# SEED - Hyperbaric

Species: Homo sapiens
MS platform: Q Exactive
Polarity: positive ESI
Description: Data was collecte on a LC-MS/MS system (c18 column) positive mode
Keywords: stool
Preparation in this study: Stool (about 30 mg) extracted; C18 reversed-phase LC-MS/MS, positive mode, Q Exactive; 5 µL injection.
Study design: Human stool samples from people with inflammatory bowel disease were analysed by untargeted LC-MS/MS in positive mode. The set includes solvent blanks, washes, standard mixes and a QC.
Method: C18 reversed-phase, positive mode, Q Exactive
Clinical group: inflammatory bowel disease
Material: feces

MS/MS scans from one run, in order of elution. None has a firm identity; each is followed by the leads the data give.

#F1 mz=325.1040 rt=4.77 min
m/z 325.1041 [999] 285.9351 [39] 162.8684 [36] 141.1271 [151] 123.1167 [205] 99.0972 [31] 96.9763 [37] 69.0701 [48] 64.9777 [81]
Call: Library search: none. Formula: undetermined. Small ions: 141.1271 C9H17O+, 123.1167 C9H15+, 69.0701 C5H9+.

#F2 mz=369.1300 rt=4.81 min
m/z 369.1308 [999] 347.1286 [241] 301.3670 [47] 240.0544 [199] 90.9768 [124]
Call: Ion formula probably C19H22NaO6+.

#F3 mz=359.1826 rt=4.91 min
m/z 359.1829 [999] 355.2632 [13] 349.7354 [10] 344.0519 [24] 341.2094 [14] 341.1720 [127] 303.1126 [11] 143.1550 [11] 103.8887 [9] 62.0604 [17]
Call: Ion formula probably C19H28NaO5+. A better scan would help confirm this.
Peaks: m/z 341.1720 C19H26NaO4+ | m/z 359.1829 C19H28NaO5+ (precursor)

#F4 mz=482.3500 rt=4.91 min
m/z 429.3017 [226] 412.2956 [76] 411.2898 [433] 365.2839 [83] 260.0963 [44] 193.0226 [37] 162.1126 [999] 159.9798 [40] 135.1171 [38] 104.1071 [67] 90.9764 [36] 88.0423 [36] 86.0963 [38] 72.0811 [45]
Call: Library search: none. Formula: undetermined. Small ions: 162.1126 C7H16NO3+, 104.1071 C5H14NO+.

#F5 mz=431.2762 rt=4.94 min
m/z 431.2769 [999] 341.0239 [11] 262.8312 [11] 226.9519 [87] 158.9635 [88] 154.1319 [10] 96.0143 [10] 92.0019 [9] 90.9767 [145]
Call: The ion is C24H40NaO5+. This ion alone may not settle the call.

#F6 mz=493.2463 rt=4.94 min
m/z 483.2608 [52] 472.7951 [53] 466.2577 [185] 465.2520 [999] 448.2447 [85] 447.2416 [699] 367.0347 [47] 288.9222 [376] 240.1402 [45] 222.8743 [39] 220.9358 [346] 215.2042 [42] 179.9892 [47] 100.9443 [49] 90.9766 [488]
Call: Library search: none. Formula: undetermined. Mass differences fit CO to 465.2520, CH2O2 to 447.2416.

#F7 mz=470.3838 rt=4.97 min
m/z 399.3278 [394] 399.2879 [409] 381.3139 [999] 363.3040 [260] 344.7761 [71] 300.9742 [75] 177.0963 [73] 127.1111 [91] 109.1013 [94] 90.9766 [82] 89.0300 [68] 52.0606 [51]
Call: Likely formula C27H48O5 ([M+NH4]+, ion C27H52NO5+).

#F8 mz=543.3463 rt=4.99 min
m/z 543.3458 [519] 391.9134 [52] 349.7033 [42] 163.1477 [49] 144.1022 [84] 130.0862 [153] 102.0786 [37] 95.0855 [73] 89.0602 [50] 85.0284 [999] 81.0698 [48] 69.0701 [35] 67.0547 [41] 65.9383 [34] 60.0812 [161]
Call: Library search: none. Tentative formulas, best first: C28H51N2O6S+, score 0.23. Small ions: 144.1022 C7H14NO2+, 130.0862 C6H12NO2+, 95.0855 C7H11+, 85.0284 C4H5O2+, 60.0812 C3H10N+.

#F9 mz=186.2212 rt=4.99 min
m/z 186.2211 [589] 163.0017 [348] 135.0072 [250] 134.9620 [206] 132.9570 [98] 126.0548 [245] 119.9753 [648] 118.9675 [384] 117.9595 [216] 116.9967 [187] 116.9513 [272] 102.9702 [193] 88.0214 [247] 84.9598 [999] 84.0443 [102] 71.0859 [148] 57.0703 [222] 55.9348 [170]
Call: The ion is C12H28N+. Much of the strong signal is not assigned to this ion.

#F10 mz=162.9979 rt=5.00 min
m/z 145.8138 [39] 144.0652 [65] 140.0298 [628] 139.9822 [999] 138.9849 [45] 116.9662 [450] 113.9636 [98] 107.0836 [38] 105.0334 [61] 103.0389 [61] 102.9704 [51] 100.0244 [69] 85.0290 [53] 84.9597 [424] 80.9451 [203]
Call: Reads as inorganic or metal-containing ion.

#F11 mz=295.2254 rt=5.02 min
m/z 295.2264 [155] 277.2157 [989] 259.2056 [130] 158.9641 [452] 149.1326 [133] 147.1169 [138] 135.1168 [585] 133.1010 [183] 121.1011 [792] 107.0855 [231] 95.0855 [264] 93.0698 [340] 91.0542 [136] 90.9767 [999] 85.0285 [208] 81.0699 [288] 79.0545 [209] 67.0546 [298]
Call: The ion is C18H31O3+.
Peaks: m/z 67.0546 C5H7+ | m/z 79.0545 C6H7+ | m/z 81.0699 C6H9+ | m/z 85.0285 C4H5O2+ | m/z 91.0542 C7H7+ | m/z 93.0698 C7H9+ | m/z 95.0855 C7H11+ | m/z 107.0855 C8H11+ | m/z 121.1011 C9H13+ | m/z 133.1010 C10H13+ | m/z 135.1168 C10H15+ | m/z 147.1169 C11H15+ | m/z 149.1326 C11H17+ | m/z 259.2056 C18H27O+ | m/z 277.2157 C18H29O2+ | m/z 295.2264 C18H31O3+ (precursor)

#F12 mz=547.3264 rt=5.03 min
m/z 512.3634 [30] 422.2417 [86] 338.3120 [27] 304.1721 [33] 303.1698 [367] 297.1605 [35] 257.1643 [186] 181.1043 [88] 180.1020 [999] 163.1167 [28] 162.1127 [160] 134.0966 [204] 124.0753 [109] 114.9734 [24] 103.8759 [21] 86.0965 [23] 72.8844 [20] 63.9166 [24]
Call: Ion formula probably C32H43N4O4+.
Peaks: m/z 124.0753 C7H10NO+ | m/z 134.0966 C9H12N+ | m/z 162.1127 C7H16NO3+ | m/z 180.1020 C10H14NO2+ | m/z 257.1643 C16H21N2O+ | m/z 303.1698 C17H23N2O3+

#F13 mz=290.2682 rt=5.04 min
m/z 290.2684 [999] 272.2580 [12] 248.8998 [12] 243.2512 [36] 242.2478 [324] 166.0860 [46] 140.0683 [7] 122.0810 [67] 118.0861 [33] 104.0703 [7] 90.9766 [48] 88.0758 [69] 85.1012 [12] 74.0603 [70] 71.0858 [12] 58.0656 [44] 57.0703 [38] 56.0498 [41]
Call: Likely formula C16H35NO3 ([M+H]+, ion C16H36NO3+).
Structure candidates for C16H35NO3 [M+H]+, most likely first: N,N-bis(2-hydroxyethyl)dodecan-1-amine oxide, CCCCCCCCCCCC[N+]([O-])(CCO)CCO (49%) | none of these (51%)
Peaks: m/z 56.0498 C3H6N+ | m/z 57.0703 C4H9+ | m/z 58.0656 C3H8N+ | m/z 74.0603 C3H8NO+ | m/z 88.0758 C4H10NO+ | m/z 118.0861 C5H12NO2+ | m/z 122.0810 C4H12NO3+ | m/z 242.2478 C15H32NO+ | m/z 290.2684 C16H36NO3+ (precursor)

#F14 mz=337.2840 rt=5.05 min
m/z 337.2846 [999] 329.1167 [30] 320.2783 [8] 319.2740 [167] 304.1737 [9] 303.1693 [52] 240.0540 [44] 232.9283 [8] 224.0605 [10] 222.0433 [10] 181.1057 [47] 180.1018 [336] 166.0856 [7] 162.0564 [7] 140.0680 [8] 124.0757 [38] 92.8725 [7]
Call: Ion formula probably C20H37N2O2+.
Peaks: m/z 124.0757 C7H10NO+ | m/z 180.1018 C10H14NO2+ | m/z 319.2740 C20H35N2O+ | m/z 337.2846 C20H37N2O2+ (precursor)

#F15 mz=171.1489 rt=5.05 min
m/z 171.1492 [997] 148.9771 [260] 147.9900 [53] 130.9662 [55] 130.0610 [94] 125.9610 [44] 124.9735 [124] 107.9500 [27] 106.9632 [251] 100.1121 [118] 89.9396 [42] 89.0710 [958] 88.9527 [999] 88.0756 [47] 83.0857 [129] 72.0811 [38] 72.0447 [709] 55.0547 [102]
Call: Likely formula C9H18N2O ([M+H]+, ion C9H19N2O+).
Structure candidates for C9H18N2O [M+H]+, most likely first: 3-Cyclohexyl-1,1-dimethylurea, CN(C)C(=O)NC1CCCCC1 (32%) | 1-Cyclohexyl-3-ethylurea, CCNC(=O)NC1CCCCC1 (4%) | none of these (64%)
Peaks: m/z 55.0547 C4H7+ | m/z 72.0447 C3H6NO+ | m/z 83.0857 C6H11+ | m/z 88.0756 C4H10NO+ | m/z 89.0710 C3H9N2O+ | m/z 100.1121 C6H14N+ | m/z 171.1492 C9H19N2O+ (precursor)

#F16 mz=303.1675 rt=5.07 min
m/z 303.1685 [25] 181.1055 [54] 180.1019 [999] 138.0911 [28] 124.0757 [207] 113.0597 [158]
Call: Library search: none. Tentative formulas, best first: C10H28N2O6P+, score 0.09. Small ions: 124.0757 C7H10NO+, 113.0597 C6H9O2+.

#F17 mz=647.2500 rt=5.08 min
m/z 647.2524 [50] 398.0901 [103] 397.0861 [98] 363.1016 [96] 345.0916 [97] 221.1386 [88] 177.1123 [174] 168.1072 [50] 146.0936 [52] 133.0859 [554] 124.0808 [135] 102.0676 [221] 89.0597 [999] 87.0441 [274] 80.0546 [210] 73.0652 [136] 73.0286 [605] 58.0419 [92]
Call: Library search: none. Tentative formulas, best first: C24H43N2O18+, score 0.66. The first would be C24H42N2O18 as [M+H]+. If C24H43N2O18+: main product ions: 345.0916 C13H17N2O9+, 221.1386 C10H21O5+, 177.1123 C8H17O4+, 133.0859 C6H13O3+, 89.0597 C4H9O2+, 87.0441 C4H7O2+, 73.0652 C4H9O+, 73.0286 C3H5O2+.

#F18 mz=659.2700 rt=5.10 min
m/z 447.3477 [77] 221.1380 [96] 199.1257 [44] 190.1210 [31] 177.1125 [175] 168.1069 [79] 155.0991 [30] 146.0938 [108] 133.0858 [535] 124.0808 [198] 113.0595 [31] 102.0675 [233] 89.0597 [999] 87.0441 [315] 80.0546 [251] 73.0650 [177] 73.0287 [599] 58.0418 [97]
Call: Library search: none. Formula: undetermined. Small ions: 133.0858 C6H13O3+, 89.0597 C4H9O2+, 87.0441 C4H7O2+, 73.0650 C4H9O+, 73.0287 C3H5O2+.

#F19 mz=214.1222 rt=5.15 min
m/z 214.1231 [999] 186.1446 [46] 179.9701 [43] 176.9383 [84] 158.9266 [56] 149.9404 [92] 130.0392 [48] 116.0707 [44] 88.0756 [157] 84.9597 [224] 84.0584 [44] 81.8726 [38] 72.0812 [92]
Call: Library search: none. Formula: undetermined. Small ions: 72.0812 C4H10N+.

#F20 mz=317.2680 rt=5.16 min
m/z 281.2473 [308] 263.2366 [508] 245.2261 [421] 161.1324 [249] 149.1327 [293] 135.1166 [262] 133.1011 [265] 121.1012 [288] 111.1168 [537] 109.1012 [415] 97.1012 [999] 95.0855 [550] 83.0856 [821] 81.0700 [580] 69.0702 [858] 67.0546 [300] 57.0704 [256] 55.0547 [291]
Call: [M+H]+ of C18H36O4; probably 9,10-Dihydroxystearic acid, CCCCCCCCC(O)C(O)CCCCCCCC(=O)O or a near isomer.
Peaks: m/z 55.0547 C4H7+ | m/z 57.0704 C4H9+ | m/z 67.0546 C5H7+ | m/z 69.0702 C5H9+ | m/z 81.0700 C6H9+ | m/z 83.0856 C6H11+ | m/z 95.0855 C7H11+ | m/z 97.1012 C7H13+ | m/z 109.1012 C8H13+ | m/z 111.1168 C8H15+ | m/z 121.1012 C9H13+ | m/z 133.1011 C10H13+ | m/z 135.1166 C10H15+ | m/z 149.1327 C11H17+ | m/z 161.1324 C12H17+ | m/z 245.2261 C18H29+ | m/z 263.2366 C18H31O+ | m/z 281.2473 C18H33O2+

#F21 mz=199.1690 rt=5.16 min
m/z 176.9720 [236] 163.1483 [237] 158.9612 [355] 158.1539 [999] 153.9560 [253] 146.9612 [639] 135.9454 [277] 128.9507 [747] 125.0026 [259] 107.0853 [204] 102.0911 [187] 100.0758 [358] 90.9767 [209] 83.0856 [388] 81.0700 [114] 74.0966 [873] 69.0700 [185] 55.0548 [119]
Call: The ion is C12H23O2+. A better scan would help confirm this. Much of the strong signal is not assigned to this ion.

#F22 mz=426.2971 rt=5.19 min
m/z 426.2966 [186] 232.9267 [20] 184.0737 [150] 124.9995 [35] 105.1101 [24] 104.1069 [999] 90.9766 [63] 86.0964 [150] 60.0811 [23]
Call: A weak lead: LPC O-12:0, C20H44NO6P, [M+H]+.
Peaks: m/z 86.0964 C5H12N+ | m/z 104.1069 C5H14NO+ | m/z 184.0737 C5H15NO4P+ | m/z 426.2966 C20H45NO6P+ (precursor)

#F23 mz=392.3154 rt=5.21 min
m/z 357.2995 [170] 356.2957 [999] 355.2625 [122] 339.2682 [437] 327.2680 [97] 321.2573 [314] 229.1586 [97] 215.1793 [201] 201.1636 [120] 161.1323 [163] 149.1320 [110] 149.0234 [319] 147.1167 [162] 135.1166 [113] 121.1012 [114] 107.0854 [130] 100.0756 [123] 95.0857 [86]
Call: [M+H]+ of C24H41NO3; a weak lead is CC(CCC(N)=O)C1CCC2C3CCC4CC(O)CCC4(C)C3CC(O)C12C or something close to it.
Structure candidates for C24H41NO3 [M+H]+, most likely first: CC(CCC(N)=O)C1CCC2C3CCC4CC(O)CCC4(C)C3CC(O)C12C (38%) | CC(CCC(N)=O)C1CCC2C3C(O)CC4CC(O)CCC4(C)C3CCC12C (11%) | none of these (51%)
Peaks: m/z 95.0857 C7H11+ | m/z 100.0756 C5H10NO+ | m/z 107.0854 C8H11+ | m/z 121.1012 C9H13+ | m/z 135.1166 C10H15+ | m/z 147.1167 C11H15+ | m/z 149.0234 C8H5O3+ | m/z 149.1320 C11H17+ | m/z 161.1323 C12H17+ | m/z 201.1636 C15H21+ | m/z 215.1793 C16H23+ | m/z 321.2573 C24H33+ | m/z 327.2680 C23H35O+ | m/z 339.2682 C24H35O+ | m/z 356.2957 C24H38NO+

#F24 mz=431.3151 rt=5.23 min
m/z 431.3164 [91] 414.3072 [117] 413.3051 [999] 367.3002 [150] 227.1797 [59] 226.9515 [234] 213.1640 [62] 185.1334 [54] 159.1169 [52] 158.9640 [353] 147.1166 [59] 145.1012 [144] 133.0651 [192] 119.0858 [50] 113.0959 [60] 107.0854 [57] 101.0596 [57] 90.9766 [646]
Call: The ion is C27H43O4+. A better scan would help confirm this.
Peaks: m/z 101.0596 C5H9O2+ | m/z 107.0854 C8H11+ | m/z 113.0959 C7H13O+ | m/z 119.0858 C9H11+ | m/z 133.0651 C9H9O+ | m/z 145.1012 C11H13+ | m/z 147.1166 C11H15+ | m/z 159.1169 C12H15+ | m/z 185.1334 C14H17+ | m/z 213.1640 C16H21+ | m/z 227.1797 C17H23+ | m/z 367.3002 C26H39O+ | m/z 413.3051 C27H41O3+ | m/z 431.3164 C27H43O4+ (precursor)

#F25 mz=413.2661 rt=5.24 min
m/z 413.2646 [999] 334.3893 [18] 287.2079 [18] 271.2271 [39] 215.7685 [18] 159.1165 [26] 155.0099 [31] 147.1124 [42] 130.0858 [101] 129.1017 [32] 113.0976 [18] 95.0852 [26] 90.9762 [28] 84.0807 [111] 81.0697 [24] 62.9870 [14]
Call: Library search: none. Formula: undetermined. Small ions: 159.1165 C12H15+, 147.1124 C6H15N2O2+, 95.0852 C7H11+, 84.0807 C5H10N+, 81.0697 C6H9+.
